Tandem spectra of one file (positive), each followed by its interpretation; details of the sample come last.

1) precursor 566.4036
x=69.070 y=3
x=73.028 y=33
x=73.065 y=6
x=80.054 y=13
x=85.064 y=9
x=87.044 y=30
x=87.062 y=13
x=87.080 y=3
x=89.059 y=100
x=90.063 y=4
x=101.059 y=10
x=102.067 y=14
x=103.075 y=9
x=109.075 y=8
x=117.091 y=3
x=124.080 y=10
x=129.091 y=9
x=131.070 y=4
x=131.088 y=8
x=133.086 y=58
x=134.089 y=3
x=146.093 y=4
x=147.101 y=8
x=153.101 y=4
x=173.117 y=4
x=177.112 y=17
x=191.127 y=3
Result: Fragments with one fitting formula: 147.101 C7H15O3+, 129.091 C7H13O2+, 103.075 C5H11O2+, 101.059 C5H9O2+, 89.059 C4H9O2+, 87.044 C4H7O2+, 85.064 C5H9O+, 73.065 C4H9O+, 73.028 C3H5O2+. Candidate ion formulas, none certain: C32H56NO7+ (score 0.39, explains 76%). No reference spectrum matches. tR 32.0 min.

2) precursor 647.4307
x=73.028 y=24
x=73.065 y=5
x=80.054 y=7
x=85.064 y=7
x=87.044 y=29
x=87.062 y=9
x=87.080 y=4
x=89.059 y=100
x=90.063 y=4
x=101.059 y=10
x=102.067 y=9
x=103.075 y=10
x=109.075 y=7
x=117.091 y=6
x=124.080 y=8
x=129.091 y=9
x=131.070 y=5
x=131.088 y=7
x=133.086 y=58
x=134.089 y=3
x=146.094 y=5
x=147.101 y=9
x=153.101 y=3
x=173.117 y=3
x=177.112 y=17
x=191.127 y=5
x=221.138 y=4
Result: Fragments with one fitting formula: 147.101 C7H15O3+, 129.091 C7H13O2+, 117.091 C6H13O2+, 103.075 C5H11O2+, 101.059 C5H9O2+, 89.059 C4H9O2+, 87.044 C4H7O2+, 85.064 C5H9O+, 73.065 C4H9O+, 73.028 C3H5O2+. Formula: undetermined. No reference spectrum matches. tR 32.1 min.

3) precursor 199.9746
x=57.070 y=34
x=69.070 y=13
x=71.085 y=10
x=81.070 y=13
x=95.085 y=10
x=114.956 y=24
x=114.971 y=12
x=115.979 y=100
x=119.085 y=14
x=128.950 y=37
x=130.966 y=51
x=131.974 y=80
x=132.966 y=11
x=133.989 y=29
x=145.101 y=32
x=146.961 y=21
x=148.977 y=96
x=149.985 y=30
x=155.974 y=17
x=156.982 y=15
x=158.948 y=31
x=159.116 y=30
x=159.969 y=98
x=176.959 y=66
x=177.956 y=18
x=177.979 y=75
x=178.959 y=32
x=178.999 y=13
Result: Reads as inorganic or metal-containing ion. tR 32.0 min.

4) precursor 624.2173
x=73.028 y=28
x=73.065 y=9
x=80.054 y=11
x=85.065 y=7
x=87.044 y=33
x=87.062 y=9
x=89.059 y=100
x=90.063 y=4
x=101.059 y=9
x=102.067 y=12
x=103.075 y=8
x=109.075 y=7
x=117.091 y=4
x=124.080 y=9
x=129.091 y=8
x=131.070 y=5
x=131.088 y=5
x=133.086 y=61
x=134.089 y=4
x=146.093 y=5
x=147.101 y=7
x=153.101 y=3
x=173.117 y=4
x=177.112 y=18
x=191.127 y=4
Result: Fragments with one fitting formula: 147.101 C7H15O3+, 129.091 C7H13O2+, 103.075 C5H11O2+, 101.059 C5H9O2+, 89.059 C4H9O2+, 87.044 C4H7O2+, 85.065 C5H9O+, 73.065 C4H9O+, 73.028 C3H5O2+. Formula: undetermined. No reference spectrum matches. tR 32.0 min.

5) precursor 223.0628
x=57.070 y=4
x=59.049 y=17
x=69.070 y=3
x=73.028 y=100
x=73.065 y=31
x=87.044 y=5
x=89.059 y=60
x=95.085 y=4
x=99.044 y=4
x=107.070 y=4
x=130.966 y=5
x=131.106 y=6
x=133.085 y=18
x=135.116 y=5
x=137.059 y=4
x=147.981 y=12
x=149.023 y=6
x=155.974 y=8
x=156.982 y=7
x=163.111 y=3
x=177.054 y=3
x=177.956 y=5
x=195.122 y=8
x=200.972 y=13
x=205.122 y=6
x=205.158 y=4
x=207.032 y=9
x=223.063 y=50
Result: Fragments with one fitting formula: 131.106 C7H15O2+, 89.059 C4H9O2+, 87.044 C4H7O2+, 73.065 C4H9O+, 73.028 C3H5O2+, 59.049 C3H7O+. Formula: undetermined. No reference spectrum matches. tR 32.0 min.

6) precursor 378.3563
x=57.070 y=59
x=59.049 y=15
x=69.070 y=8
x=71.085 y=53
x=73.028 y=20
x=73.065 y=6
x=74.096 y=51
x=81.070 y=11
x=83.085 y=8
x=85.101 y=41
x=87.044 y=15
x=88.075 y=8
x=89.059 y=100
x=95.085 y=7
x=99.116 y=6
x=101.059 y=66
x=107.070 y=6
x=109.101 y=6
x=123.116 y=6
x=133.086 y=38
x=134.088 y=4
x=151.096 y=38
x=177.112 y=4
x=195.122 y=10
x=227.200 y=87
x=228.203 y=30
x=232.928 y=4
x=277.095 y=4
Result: Ion formula probably C21H48NO4+. tR 32.1 min.
Peak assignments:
  151.096 = C6H15O4+
  123.116 = C9H15+
  109.101 = C8H13+
  107.070 = C4H11O3+
  101.059 = C5H9O2+
  99.116 = C7H15+
  95.085 = C7H11+
  87.044 = C4H7O2+
  85.101 = C6H13+
  83.085 = C6H11+
  81.070 = C6H9+
  73.065 = C4H9O+
  73.028 = C3H5O2+
  71.085 = C5H11+
  69.070 = C5H9+
  59.049 = C3H7O+
  57.070 = C4H9+

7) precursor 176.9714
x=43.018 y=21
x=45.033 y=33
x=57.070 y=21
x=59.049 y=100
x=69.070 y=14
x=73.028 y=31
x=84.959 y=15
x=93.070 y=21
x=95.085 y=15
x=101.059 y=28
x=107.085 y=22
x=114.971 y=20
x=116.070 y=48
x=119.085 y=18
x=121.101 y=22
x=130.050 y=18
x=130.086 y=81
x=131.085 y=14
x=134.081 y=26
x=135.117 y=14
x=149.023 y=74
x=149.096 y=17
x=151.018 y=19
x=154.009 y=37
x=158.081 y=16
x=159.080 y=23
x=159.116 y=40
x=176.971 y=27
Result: Formula: undetermined. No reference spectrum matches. tR 32.0 min.

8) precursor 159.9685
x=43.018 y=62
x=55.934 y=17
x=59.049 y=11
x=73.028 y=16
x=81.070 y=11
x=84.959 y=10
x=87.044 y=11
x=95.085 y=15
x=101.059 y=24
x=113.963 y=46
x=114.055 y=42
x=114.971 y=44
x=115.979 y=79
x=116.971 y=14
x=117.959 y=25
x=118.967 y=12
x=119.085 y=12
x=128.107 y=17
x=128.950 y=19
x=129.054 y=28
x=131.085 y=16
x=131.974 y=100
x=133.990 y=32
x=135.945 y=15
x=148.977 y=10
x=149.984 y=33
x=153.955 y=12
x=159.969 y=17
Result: Reads as iron adduct ion (FeC3H6NO3+). tR 32.1 min.

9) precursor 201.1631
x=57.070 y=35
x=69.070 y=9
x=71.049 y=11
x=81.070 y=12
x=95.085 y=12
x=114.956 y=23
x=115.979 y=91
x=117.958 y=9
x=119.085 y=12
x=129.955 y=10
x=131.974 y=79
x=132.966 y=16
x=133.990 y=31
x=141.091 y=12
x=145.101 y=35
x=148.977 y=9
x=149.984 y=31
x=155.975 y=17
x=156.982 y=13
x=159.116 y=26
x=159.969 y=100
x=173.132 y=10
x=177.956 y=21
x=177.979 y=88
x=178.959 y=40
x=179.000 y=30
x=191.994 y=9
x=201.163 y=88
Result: Ion formula probably C15H21+. Much of the strong signal is not assigned to this ion. tR 32.0 min.

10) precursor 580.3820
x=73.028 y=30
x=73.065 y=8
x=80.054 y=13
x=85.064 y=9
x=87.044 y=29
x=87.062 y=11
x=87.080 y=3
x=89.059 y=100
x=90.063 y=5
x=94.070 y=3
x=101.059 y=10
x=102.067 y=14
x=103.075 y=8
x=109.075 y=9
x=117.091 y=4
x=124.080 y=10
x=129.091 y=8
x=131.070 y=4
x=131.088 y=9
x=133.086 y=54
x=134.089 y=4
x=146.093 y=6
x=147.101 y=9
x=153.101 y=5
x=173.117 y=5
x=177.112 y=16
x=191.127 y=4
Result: Candidate ion formulas, none certain: C32H54NO8+ (score 0.52, explains 76%). Under C32H54NO8+: peaks explained: 191.127 C9H19O4+, 173.117 C9H17O3+, 147.101 C7H15O3+, 129.091 C7H13O2+, 117.091 C6H13O2+, 103.075 C5H11O2+, 101.059 C5H9O2+, 87.044 C4H7O2+, 85.064 C5H9O+, 73.065 C4H9O+, 73.028 C3H5O2+. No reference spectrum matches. tR 32.0 min.

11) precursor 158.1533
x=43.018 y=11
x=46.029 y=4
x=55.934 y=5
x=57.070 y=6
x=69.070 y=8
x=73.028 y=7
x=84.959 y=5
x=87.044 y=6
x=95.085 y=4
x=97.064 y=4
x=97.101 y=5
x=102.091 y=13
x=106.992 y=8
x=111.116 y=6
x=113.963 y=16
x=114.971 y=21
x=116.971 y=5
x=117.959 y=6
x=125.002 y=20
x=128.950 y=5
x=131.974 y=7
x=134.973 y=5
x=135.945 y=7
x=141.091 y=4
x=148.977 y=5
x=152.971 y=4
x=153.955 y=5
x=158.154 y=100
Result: Likely formula C9H19NO ([M+H]+, ion C9H20NO+). tR 32.0 min.

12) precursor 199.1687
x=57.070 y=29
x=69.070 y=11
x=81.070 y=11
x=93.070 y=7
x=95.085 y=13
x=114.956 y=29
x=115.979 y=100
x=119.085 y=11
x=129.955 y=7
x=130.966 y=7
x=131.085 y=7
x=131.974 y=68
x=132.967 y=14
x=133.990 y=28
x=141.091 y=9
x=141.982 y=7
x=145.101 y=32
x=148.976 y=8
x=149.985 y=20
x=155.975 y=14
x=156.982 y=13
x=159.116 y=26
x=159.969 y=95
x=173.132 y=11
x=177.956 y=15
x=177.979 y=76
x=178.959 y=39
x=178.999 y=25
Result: Likely formula C12H22O2 ([M+H]+, ion C12H23O2+). Much of the strong signal is not assigned to this ion. tR 32.1 min.

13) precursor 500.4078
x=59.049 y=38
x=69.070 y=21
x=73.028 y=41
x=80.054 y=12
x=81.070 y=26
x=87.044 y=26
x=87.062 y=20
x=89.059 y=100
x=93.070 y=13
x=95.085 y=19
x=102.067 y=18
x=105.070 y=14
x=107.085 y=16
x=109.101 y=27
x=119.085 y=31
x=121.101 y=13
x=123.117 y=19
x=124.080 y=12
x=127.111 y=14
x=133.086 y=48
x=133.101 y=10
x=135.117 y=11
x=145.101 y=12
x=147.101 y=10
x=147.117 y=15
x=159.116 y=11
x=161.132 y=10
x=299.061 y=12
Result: Likely formula C32H50O3 ([M+NH4]+, ion C32H54NO3+). tR 32.0 min.
Peak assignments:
  161.132 = C12H17+
  159.116 = C12H15+
  147.117 = C11H15+
  147.101 = C7H15O3+
  145.101 = C11H13+
  135.117 = C10H15+
  127.111 = C8H15O+
  123.117 = C9H15+
  121.101 = C9H13+
  119.085 = C9H11+
  109.101 = C8H13+
  107.085 = C8H11+
  105.070 = C8H9+
  95.085 = C7H11+
  93.070 = C7H9+
  87.044 = C4H7O2+
  81.070 = C6H9+
  73.028 = C3H5O2+
  69.070 = C5H9+
  59.049 = C3H7O+

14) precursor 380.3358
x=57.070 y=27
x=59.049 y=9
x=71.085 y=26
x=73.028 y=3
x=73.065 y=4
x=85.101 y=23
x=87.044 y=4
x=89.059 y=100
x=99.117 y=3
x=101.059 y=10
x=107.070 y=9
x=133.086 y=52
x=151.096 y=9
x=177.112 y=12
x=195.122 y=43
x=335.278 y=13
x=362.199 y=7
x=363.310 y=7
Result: [M+NH4]+ of C20H42O5; probably 3,6,9,12-Tetraoxatetracosan-1-ol, CCCCCCCCCCCCOCCOCCOCCOCCO or a near isomer. tR 32.0 min.
Peak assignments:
  363.310 = C20H43O5+ (loss of NH3)
  335.278 = C18H39O5+ (loss of C2H7N)
  195.122 = C8H19O5+
  151.096 = C6H15O4+
  107.070 = C4H11O3+
  101.059 = C5H9O2+
  87.044 = C4H7O2+
  85.101 = C6H13+
  71.085 = C5H11+
  59.049 = C3H7O+
  57.070 = C4H9+
Candidates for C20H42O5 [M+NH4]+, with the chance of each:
  0.78 3,6,9,12-Tetraoxatetracosan-1-ol, CCCCCCCCCCCCOCCOCCOCCOCCO
  0.05 2-[2-[2-[2-(5-methylundecoxy)ethoxy]ethoxy]ethoxy]ethanol, CCCCCCC(C)CCCCOCCOCCOCCOCCO
  0.17 none of these

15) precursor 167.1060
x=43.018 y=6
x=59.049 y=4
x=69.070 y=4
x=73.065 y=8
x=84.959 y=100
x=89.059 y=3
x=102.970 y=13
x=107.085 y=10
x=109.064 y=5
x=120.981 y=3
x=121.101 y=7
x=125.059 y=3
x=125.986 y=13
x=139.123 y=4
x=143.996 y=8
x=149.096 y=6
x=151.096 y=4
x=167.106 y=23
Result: Likely formula C10H14O2 ([M+H]+, ion C10H15O2+). Much of the strong signal is not assigned to this ion. tR 32.1 min.

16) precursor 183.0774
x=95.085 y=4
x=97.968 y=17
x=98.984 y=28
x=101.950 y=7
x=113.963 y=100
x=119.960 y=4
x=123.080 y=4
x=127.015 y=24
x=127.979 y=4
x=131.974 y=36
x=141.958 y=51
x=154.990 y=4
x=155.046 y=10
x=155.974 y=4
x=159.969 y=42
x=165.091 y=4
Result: Ion formula probably C6H16O4P+. Much of the strong signal is not assigned to this ion. tR 32.1 min.

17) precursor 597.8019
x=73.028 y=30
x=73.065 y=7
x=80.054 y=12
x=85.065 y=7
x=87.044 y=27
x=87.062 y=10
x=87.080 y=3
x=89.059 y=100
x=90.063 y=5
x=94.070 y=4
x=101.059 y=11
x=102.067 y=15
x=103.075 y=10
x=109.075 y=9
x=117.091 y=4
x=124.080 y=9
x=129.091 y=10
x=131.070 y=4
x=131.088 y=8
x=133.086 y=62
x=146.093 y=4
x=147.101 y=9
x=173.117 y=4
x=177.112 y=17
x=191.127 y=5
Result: Fragments with one fitting formula: 147.101 C7H15O3+, 129.091 C7H13O2+, 103.075 C5H11O2+, 101.059 C5H9O2+, 89.059 C4H9O2+, 87.044 C4H7O2+, 85.065 C5H9O+, 73.065 C4H9O+, 73.028 C3H5O2+. Formula: undetermined. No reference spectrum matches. tR 32.0 min.

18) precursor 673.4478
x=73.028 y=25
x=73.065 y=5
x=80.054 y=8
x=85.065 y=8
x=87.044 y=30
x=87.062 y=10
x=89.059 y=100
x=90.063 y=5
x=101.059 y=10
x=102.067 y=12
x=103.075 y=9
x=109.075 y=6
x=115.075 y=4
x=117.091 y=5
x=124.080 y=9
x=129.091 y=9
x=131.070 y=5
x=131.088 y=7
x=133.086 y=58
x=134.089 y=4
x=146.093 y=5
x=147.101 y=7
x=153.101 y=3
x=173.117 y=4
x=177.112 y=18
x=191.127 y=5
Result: Ion formula probably C34H66NaO11+. The call may need more than this one scan. tR 32.1 min.
Peak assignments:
  191.127 = C9H19O4+
  177.112 = C8H17O4+
  147.101 = C7H15O3+
  131.070 = C6H11O3+
  129.091 = C7H13O2+
  117.091 = C6H13O2+
  103.075 = C5H11O2+
  101.059 = C5H9O2+
  89.059 = C4H9O2+
  87.044 = C4H7O2+
  85.065 = C5H9O+
  73.065 = C4H9O+
  73.028 = C3H5O2+
Candidates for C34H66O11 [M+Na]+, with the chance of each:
  0.21 CCCCCCCCCCCCCCCCCC(=O)OCCOCCOCCOCCOCCOCCOCCOCC(=O)O
  0.79 none of these

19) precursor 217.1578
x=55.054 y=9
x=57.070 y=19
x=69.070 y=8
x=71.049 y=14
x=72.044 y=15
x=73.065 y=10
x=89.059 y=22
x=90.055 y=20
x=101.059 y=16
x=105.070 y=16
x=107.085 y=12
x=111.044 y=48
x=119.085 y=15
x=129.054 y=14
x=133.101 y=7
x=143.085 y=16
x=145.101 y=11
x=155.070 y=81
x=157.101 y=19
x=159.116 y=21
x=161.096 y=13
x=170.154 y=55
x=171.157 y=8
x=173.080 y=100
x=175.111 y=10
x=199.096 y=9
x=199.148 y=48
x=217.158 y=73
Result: Ion formula probably C15H21O+. tR 32.0 min.

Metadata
Sample origin: Archangium primigenium
MS platform: Orbitrap Fusion
Method: Orbitrap Fusion
Project: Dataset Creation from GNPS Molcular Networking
Tags: Archangium
Repository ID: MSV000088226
